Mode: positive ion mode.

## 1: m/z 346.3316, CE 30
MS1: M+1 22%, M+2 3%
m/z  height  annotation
346.332  999  precursor
284.295  281  C18H38NO+ loss of C2H6O2
88.076  39  C4H10NO+
285.298  32
328.321  25  C20H42NO2+ loss of H2O
102.091  20  C5H12NO+
70.065  11  C4H8N+
Call: [M+H]+ of C20H43NO3; a weak lead is 2-[2-(2-hydroxyethoxy)ethyl-tetradecylamino]ethanol, CCCCCCCCCCCCCCN(CCO)CCOCCO or something close to it. Retention time: 4.0 min.
Candidates for C20H43NO3 [M+H]+, with the chance of each: 2-[2-(2-hydroxyethoxy)ethyl-tetradecylamino]ethanol, CCCCCCCCCCCCCCN(CCO)CCOCCO 54%; none of these 46%

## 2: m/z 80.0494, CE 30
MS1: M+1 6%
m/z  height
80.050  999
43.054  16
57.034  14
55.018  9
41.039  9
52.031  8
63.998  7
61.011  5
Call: Ion formula probably C5H6N+. Retention time: 4.0 min.

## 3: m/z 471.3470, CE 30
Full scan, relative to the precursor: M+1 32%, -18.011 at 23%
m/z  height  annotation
333.204  999
453.338  548  C30H45O3+ loss of H2O
95.086  444  C7H11+
109.101  387  C8H13+
471.344  300  precursor
201.164  247  C15H21+
161.133  240  C12H17+
121.101  237  C9H13+
81.070  234  C6H9+
149.132  232  C11H17+
107.086  226  C8H11+
187.148  216  C14H19+
407.332  214  C29H43O+ loss of CH2O2 + H2O
111.081  211  C7H11O+
233.154  208  C15H21O2+
203.179  204  C15H23+
189.163  192  C14H21+
173.133  191  C13H17+
163.149  190  C12H19+
133.101  188  C10H13+
435.327  186  C30H43O2+ loss of 2 H2O
175.148  181  C13H19+
177.164  165  C13H21+
135.117  163  C10H15+
147.117  160  C11H15+
123.117  158  C9H15+
159.117  157  C12H15+
136.062  155
Call: The ion is C30H47O4+. Retention time: 4.1 min.

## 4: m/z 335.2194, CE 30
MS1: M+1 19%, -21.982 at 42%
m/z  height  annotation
335.220  999  precursor
317.208  33  C18H30NaO3+ loss of H2O
209.116  7  C10H18NaO3+ loss of C8H14O
60.056  6
275.201  6  C18H27O2+ loss of H5NaO2
81.070  5  C6H9+
Call: Ion formula probably C18H32NaO4+. Retention time: 4.0 min.

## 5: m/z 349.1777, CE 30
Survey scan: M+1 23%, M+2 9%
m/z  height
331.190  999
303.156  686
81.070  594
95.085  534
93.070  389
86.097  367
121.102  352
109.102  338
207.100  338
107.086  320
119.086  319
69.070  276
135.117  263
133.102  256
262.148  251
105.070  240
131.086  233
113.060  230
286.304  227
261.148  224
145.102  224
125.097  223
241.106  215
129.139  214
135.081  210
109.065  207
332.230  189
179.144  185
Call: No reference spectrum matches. No confident formula. Fragments with one fitting formula: 135.117 C10H15+, 135.081 C9H11O+, 129.139 C7H17N2+, 125.097 C8H13O+, 113.060 C6H9O2+, 109.102 C8H13+, 109.065 C7H9O+, 107.086 C8H11+, 105.070 C8H9+, 95.085 C7H11+, 93.070 C7H9+, 86.097 C5H12N+, 81.070 C6H9+, 69.070 C5H9+. Retention time: 4.1 min.

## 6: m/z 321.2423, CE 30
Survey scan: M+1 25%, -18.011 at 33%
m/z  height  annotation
275.201  999  C18H27O2+ loss of C2H6O
321.243  396  precursor
60.044  389
81.070  265  C6H9+
83.086  219  C6H11+
107.086  195  C8H11+
133.101  175  C10H13+ loss of C10H20O3
97.065  166  C6H9O+
109.065  157  C7H9O+
95.086  154  C7H11+
93.070  152  C7H9+
149.096  149  C10H13O+ loss of C10H20O2
147.117  148  C11H15+ loss of C9H18O3
119.086  147  C9H11+
121.101  142  C9H13+
163.112  138  C11H15O+ loss of C9H18O2
257.190  128  C18H25O+ loss of C2H8O2
67.054  127  C5H7+
145.101  112  C11H13+ loss of C9H20O3
284.286  107
105.070  104  C8H9+
276.204  104
69.070  103  C5H9+
159.117  102  C12H15+ loss of C8H18O3
302.296  101
55.054  97  C4H7+
125.096  96  C8H13O+ loss of C12H20O2
135.117  91  C10H15+ loss of C10H18O3
Call: Tentatively the lipid FA 18:4;O ethyl ester (C20H32O3, [M+H]+). Retention time: 4.1 min.

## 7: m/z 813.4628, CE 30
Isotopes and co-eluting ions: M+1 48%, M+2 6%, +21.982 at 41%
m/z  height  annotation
439.357  999  C30H47O2+
457.368  962  C30H49O3+
141.018  876  C6H5O4+
421.347  598  C30H45O+
316.285  427
95.086  268  C7H11+
109.101  264  C8H13+
203.180  217  C15H23+
149.133  210  C11H17+
135.117  209  C10H15+
201.163  200  C15H21+
189.164  192  C14H21+
161.133  165  C12H17+
219.175  160  C15H23O+
107.086  155  C8H11+
145.050  150  C6H9O4+
175.148  148  C13H19+
458.371  143
440.361  139
615.389  138  C36H55O8+ loss of C6H14O7
121.102  136  C9H13+
263.201  132  C17H27O2+
177.164  132  C13H21+
147.117  125  C11H15+
119.086  123  C9H11+
123.117  121  C9H15+
163.061  119  C6H11O5+
159.029  118  C6H7O5+
Call: [M+H]+ of C42H68O15; a weak lead is Kudzusaponin SA1, CC1(C)CC2C3=CCC4C5(C)CCC(OC6OC(C(=O)O)C(O)C(O)C6OC6OC(CO)C(O)C(O)C6O)C(C)(CO)C5CCC4(C)C3(C)CCC2(C)C(O)C1O or something close to it. Retention time: 4.0 min.
Candidates for C42H68O15 [M+H]+, with the chance of each: Kudzusaponin SA1, CC1(C)CC2C3=CCC4C5(C)CCC(OC6OC(C(=O)O)C(O)C(O)C6OC6OC(CO)C(O)C(O)C6O)C(C)(CO)C5CCC4(C)C3(C)CCC2(C)C(O)C1O 16%; none of these 84%

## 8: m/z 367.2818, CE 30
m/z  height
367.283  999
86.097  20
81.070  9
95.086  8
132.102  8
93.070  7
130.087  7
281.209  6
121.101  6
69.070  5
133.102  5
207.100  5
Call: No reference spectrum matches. No confident formula. Fragments with one fitting formula: 133.102 C10H13+, 132.102 C6H14NO2+, 130.087 C6H12NO2+, 121.101 C9H13+, 95.086 C7H11+, 93.070 C7H9+, 86.097 C5H12N+, 81.070 C6H9+, 69.070 C5H9+. The spectrum may be mixed. Retention time: 4.0 min.

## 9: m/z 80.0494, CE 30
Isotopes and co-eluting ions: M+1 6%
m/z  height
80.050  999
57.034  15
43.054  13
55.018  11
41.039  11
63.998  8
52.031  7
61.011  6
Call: Ion formula probably C5H6N+. Retention time: 4.1 min.

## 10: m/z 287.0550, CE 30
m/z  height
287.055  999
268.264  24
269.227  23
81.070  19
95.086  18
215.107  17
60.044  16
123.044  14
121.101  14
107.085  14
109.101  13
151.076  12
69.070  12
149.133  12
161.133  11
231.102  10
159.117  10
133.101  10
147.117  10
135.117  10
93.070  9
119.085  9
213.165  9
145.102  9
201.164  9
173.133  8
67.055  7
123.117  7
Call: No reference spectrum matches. No confident formula. Fragments with one fitting formula: 123.044 C7H7O2+, 81.070 C6H9+, 69.070 C5H9+, 67.055 C5H7+, 60.044 C2H6NO+. The spectrum may be mixed. Retention time: 4.0 min.

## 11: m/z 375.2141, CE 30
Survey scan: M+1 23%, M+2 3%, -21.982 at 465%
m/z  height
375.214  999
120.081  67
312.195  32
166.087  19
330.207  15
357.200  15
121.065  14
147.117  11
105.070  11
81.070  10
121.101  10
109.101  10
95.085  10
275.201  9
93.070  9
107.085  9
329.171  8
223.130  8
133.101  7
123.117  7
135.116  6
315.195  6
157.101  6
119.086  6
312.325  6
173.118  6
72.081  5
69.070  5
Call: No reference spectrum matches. No confident formula. Fragments with one fitting formula: 173.118 C9H17O3+, 166.087 C9H12NO2+, 157.101 C12H13+, 147.117 C11H15+, 133.101 C10H13+, 123.117 C9H15+, 121.101 C9H13+, 121.065 C8H9O+, 120.081 C8H10N+, 119.086 C9H11+, 109.101 C8H13+, 107.085 C8H11+, 105.070 C8H9+, 95.085 C7H11+, 93.070 C7H9+, 81.070 C6H9+, 72.081 C4H10N+, 69.070 C5H9+. Retention time: 4.1 min.

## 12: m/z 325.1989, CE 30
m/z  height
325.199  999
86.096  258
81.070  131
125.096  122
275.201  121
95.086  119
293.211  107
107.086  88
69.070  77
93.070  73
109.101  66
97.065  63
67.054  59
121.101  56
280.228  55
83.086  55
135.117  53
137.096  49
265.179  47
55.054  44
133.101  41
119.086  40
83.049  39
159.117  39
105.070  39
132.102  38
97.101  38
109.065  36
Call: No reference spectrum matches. No confident formula. Fragments with one fitting formula: 159.117 C12H15+, 135.117 C10H15+, 133.101 C10H13+, 132.102 C6H14NO2+, 125.096 C8H13O+, 121.101 C9H13+, 119.086 C9H11+, 109.101 C8H13+, 109.065 C7H9O+, 107.086 C8H11+, 105.070 C8H9+, 97.101 C7H13+, 97.065 C6H9O+, 95.086 C7H11+, 93.070 C7H9+, 86.096 C5H12N+, 83.086 C6H11+, 83.049 C5H7O+, 81.070 C6H9+, 69.070 C5H9+, 67.054 C5H7+, 55.054 C4H7+. The spectrum may be mixed. Retention time: 4.1 min.

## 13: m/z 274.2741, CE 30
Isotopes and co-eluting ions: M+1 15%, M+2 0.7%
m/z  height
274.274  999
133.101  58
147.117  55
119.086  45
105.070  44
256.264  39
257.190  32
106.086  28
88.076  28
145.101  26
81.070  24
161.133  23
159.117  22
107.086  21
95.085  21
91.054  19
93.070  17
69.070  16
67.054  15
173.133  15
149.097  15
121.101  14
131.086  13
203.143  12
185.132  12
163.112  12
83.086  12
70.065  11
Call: The ion is C16H36NO2+. Retention time: 4.1 min.

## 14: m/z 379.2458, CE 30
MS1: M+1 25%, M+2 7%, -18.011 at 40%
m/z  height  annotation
379.247  999  precursor
335.219  12  C18H32NaO4+ loss of C2H4O
80.050  11
361.244  8
81.070  6  C6H9+
250.178  5
Call: C20H36NaO5+; most likely C20H36O5 as [M+Na]+. No structure assigned. This ion alone may not settle the call. Retention time: 4.0 min.

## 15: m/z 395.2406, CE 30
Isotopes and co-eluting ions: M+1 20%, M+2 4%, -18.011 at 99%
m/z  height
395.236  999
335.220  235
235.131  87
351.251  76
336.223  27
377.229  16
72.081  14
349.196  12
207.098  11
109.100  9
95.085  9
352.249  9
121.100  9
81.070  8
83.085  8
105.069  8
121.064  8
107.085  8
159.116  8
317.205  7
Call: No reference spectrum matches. Candidate ion formulas, none certain: C20H36NaO6+ 0.14. Mass differences fit CO2 to 351.251, C2H4O2 to 335.220. Fragments with one fitting formula: 72.081 C4H10N+. Retention time: 4.1 min.

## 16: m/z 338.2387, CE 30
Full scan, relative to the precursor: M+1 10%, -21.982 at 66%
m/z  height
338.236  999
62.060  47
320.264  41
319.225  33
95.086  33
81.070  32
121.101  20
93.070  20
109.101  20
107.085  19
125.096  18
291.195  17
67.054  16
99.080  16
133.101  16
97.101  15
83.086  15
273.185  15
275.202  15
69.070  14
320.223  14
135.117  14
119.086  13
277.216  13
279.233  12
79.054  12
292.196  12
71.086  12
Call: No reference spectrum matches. No confident formula. Mass differences fit C2H6O to 292.196. Fragments with one fitting formula: 135.117 C10H15+, 133.101 C10H13+, 125.096 C8H13O+, 121.101 C9H13+, 119.086 C9H11+, 109.101 C8H13+, 107.085 C8H11+, 99.080 C6H11O+, 97.101 C7H13+, 95.086 C7H11+, 93.070 C7H9+, 83.086 C6H11+, 81.070 C6H9+, 79.054 C6H7+, 71.086 C5H11+, 69.070 C5H9+, 67.054 C5H7+, 62.060 C2H8NO+. Retention time: 4.1 min.

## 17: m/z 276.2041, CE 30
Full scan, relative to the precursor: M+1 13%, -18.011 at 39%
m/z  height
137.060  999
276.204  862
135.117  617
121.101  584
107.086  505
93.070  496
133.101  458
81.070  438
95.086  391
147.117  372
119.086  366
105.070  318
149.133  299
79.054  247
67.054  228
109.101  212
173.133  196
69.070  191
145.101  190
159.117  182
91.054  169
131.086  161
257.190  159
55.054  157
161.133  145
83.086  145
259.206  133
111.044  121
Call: C18H27O2+; most likely C18H28O3 as [M+H-H2O]+. No structure assigned. The selected precursor is its M+1 isotope peak. Retention time: 4.0 min.

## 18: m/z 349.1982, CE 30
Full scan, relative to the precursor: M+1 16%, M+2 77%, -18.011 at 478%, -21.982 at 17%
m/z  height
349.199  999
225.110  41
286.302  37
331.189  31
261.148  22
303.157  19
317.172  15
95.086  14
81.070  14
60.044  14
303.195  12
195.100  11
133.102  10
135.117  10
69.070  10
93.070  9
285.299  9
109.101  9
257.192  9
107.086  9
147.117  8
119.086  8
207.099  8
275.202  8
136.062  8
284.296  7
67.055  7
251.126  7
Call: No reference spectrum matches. No confident formula. Mass differences fit H2O to 331.189, CH4O to 317.172, C2H6O to 303.157. Fragments with one fitting formula: 147.117 C11H15+, 136.062 C5H6N5+, 135.117 C10H15+, 133.102 C10H13+, 119.086 C9H11+, 109.101 C8H13+, 107.086 C8H11+, 95.086 C7H11+, 93.070 C7H9+, 81.070 C6H9+, 69.070 C5H9+, 67.055 C5H7+, 60.044 C2H6NO+. Retention time: 4.0 min.

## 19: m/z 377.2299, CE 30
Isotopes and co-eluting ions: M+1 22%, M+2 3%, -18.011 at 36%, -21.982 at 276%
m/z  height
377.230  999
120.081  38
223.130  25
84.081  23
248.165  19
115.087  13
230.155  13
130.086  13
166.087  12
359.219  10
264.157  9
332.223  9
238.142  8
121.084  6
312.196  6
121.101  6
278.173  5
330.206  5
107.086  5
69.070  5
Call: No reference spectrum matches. No confident formula. Mass differences fit H2O to 359.219. Fragments with one fitting formula: 166.087 C9H12NO2+, 130.086 C6H12NO2+, 121.101 C9H13+, 120.081 C8H10N+, 115.087 C5H11N2O+, 107.086 C8H11+, 84.081 C5H10N+, 69.070 C5H9+. Retention time: 4.1 min.

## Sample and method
Sample origin: Medicago sativa (alfalfa silage)
Acquired on: Thermo Orbitrap Exploris 120
Method: positive mode
Material: alfalfa silage
Treatment: Lactiplantibacillus plantarum BX62 inoculation
This injection: chromatography: Reversed phase; Phenomenex Kinetex HILIC (50 x 2.1 mm, 2.6 μm); factor: BX62 inoculation
Title: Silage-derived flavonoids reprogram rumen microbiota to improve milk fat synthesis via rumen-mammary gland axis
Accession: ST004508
